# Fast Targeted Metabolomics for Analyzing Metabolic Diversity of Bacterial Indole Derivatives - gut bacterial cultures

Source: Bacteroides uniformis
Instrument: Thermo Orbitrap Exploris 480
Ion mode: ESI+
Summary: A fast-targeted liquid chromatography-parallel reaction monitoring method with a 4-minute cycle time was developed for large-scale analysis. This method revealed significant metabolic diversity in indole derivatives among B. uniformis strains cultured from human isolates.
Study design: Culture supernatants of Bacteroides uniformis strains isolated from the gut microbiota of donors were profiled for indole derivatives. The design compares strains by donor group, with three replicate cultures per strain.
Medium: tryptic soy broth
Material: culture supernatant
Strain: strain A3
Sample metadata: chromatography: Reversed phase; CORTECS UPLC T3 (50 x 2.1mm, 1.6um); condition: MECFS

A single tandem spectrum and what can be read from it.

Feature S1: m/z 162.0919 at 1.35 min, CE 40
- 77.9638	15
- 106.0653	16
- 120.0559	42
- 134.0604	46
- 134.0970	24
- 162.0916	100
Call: C10H12NO+; most likely C10H11NO as [M+H]+. No structure assigned. Confidence 0.87.
Fragment ions: 106.0653: C7H8N+ loss of C3H4O | 134.0604: C8H8NO+ loss of C2H4 | 134.0970: C9H12N+ loss of CO | 162.0916: precursor
